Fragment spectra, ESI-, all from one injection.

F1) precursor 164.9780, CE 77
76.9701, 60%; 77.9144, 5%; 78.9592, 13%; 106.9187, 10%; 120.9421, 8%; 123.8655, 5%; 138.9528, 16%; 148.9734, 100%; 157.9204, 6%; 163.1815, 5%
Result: Likely inorganic or metal-containing ion. (p = 0.80) The spectrum may be mixed. Elutes at 663 s.

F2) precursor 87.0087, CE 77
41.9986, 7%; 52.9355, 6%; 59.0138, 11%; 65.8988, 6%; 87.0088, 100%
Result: Composition C3H3O3-; not identified further. The spectrum may be mixed. Elutes at 664 s.

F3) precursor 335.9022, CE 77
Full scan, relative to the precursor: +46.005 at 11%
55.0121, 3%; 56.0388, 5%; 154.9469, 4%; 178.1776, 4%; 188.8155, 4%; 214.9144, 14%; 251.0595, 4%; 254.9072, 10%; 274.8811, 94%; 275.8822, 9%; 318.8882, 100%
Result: Likely inorganic or metal-containing ion. (p = 0.80). Elutes at 666 s.

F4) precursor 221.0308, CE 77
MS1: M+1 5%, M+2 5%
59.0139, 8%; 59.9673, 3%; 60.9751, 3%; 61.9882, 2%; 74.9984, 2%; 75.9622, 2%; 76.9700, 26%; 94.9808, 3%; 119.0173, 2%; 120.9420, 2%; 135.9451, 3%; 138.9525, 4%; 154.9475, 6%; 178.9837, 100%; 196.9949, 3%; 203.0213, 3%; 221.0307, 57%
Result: Likely inorganic or metal-containing ion. (p = 0.80). Elutes at 666 s.

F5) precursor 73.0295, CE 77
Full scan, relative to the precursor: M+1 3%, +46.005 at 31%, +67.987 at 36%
41.0389, 1%; 43.9252, 1%; 44.9982, 4% CHO2- (loss of C2H4); 46.9874, 1%; 59.9665, 1%; 73.0295, 100% C3H5O2- (precursor)
Result: Composition C3H5O2-; not identified further. (p = 1.00). Elutes at 667 s.
Candidates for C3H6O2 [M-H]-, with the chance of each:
propionate, CCC(=O)O, p=28%
none of these, p=72%

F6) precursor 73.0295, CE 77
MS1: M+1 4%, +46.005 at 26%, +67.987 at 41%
44.9982, 4% CHO2- (loss of C2H4); 58.0052, 1%; 73.0295, 100% C3H5O2- (precursor)
Result: Composition C3H5O2-; not identified further. (p = 0.99). Elutes at 672 s.
Candidates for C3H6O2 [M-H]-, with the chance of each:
propionate, CCC(=O)O, p=11%
1-methoxyethenol, C=C(O)OC, p=6%
none of these, p=83%

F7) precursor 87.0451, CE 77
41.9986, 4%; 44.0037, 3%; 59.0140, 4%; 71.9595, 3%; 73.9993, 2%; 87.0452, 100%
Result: Tentative composition C4H7O2-. The spectrum may be mixed. Elutes at 673 s.

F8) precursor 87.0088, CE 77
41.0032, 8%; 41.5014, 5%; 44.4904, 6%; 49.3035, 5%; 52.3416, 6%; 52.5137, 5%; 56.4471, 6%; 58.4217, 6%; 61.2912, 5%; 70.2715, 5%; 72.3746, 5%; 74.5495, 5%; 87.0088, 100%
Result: Composition C3H3O3-; not identified further. This scan alone may not settle the call. The spectrum may be mixed. Elutes at 674 s.

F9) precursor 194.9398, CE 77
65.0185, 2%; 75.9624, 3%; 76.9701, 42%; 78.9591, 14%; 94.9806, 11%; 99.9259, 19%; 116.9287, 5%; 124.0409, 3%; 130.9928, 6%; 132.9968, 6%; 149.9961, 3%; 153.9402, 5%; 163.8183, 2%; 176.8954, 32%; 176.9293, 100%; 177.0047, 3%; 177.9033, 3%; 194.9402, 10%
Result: Likely inorganic or metal-containing ion. (p = 0.80) The spectrum may be mixed. Elutes at 675 s.

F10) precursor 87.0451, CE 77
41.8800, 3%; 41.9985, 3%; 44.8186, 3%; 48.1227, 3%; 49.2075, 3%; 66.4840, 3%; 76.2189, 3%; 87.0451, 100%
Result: Composition C4H7O2-; not identified further. This scan alone may not settle the call. The spectrum may be mixed. Elutes at 678 s.

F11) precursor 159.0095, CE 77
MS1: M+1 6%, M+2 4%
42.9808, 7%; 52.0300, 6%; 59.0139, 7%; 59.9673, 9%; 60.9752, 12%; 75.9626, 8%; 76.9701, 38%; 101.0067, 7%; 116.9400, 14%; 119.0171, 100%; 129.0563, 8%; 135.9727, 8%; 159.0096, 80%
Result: No confident match or formula. Elutes at 678 s.

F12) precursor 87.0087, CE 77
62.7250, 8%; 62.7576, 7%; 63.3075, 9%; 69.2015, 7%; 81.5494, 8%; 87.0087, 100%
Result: Tentative composition C3H3O3-. This scan alone may not settle the call. The spectrum may be mixed. Elutes at 679 s.

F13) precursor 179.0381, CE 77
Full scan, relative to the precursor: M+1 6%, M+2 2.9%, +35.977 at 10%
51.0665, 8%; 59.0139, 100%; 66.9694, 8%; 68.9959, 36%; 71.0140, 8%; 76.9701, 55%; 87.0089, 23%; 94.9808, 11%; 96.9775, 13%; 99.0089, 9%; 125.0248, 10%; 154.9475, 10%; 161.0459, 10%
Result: Low-mass fragments fit 87.0089 C3H3O3-, 71.0140 C3H3O2-, 59.0139 C2H3O2-. Elutes at 682 s.

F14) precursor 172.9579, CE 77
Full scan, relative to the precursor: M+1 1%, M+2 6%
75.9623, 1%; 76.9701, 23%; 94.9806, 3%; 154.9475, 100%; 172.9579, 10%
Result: Likely inorganic or metal-containing ion. (p = 0.80). Elutes at 682 s.

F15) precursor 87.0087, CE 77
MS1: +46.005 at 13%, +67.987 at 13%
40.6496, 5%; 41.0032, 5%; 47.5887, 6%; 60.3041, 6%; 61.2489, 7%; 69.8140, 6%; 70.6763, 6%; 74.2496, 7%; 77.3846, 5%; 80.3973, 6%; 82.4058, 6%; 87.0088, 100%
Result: Composition C3H3O3-; not identified further. This scan alone may not settle the call. Elutes at 684 s.

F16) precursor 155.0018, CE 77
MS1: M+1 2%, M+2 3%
59.0139, 100% C2H3O2- (loss of CH4O3S); 76.9701, 25% CHO2S- (loss of C2H6O3); 85.0043, 1%; 94.9807, 3%
Result: Tentative composition C3H7O5S-. This spectrum alone may not be enough to confirm it. (p = 0.84). Elutes at 687 s.
Candidates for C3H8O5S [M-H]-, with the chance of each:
LLQ, O=S(=O)(O)CC(O)CO, p=45%
2,2-dihydroxypropane-1-sulfonic acid, CC(O)(O)CS(=O)(=O)O, p=3%
none of these, p=52%

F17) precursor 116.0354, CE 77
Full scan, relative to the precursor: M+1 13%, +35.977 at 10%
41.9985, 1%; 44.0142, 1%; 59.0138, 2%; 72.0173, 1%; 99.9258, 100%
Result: Ion C4H6NO3-, likely [M-H]- of C4H7NO3; structure open. Some main peaks are unassigned, so the spectrum may be mixed. Elutes at 688 s.

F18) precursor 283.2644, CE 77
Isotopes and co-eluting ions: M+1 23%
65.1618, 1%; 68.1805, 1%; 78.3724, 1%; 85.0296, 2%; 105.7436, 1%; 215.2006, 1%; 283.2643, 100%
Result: Tentative composition C18H35O2-. This scan alone may not settle the call. Elutes at 690 s.

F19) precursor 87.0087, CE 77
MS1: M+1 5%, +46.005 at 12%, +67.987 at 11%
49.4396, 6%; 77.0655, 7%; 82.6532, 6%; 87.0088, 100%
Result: Composition C3H3O3-; not identified further. This scan alone may not settle the call. Elutes at 695 s.

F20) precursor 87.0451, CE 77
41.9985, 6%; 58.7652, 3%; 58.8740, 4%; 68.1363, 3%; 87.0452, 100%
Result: Composition C4H7O2-; not identified further. This scan alone may not settle the call. The spectrum may be mixed. Elutes at 696 s.

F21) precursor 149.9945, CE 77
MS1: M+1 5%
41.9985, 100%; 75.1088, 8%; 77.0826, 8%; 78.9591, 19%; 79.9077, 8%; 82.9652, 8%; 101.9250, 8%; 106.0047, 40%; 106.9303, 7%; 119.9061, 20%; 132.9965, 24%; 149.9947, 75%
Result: Ion C5N3O3-, likely [M-H]- of C5HN3O3; structure open. Elutes at 698 s.

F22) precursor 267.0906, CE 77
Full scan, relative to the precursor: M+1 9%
59.0139, 100% C2H3O2-; 70.0279, 5%; 87.0450, 7% C4H7O2- (loss of C6H12O4S); 119.0171, 7% C4H7O2S- (loss of C6H12O4); 138.0408, 7%; 256.9013, 6%
Result: Tentative composition C10H19O6S-. This scan alone may not settle the call. (p = 0.79). Elutes at 700 s.

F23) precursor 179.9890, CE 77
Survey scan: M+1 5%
41.9986, 1% CNO- (loss of C2F6); 59.0139, 1%; 61.9884, 2%; 68.9958, 23% CF3- (loss of C2F3NO); 126.9232, 1%; 130.9930, 1% C3F5- (loss of FNO); 142.0256, 1%; 179.9890, 100% C3F6NO- (precursor)
Result: Ion C3F6NO-, likely [M-H]- of C3HF6NO; structure open. (p = 0.79). Elutes at 701 s.
Candidates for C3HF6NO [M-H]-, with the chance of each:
N-(1,1,1,3,3,3-hexafluoropropan-2-ylidene)hydroxylamine, ON=C(C(F)(F)F)C(F)(F)F, p=29%
2,2,2-trifluoro-N-(trifluoromethyl)acetamide, O=C(NC(F)(F)F)C(F)(F)F, p=28%
none of these, p=43%

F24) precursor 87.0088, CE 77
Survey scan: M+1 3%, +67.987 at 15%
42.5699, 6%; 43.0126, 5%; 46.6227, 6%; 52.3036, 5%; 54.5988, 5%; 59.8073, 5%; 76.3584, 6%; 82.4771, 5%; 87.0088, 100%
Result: Composition C3H3O3-; not identified further. This scan alone may not settle the call. Elutes at 705 s.

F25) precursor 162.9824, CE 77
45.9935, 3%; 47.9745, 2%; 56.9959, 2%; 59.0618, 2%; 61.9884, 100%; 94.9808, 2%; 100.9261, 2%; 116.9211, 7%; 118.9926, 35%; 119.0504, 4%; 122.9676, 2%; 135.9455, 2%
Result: Tentative composition C3F5O2-. This spectrum alone may not be enough to confirm it. Some main peaks are unassigned, so the spectrum may be mixed. The spectrum may be mixed. Elutes at 706 s.

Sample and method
Source: Mus musculus
MS platform: Thermo orbitrap exploris 240
Genotype: MBC knockout
Time: 24 h
Material: differentiated brown adipocytes
Treatment: 13C-labelled BCAA (Leu, Ile, Val) tracer
Run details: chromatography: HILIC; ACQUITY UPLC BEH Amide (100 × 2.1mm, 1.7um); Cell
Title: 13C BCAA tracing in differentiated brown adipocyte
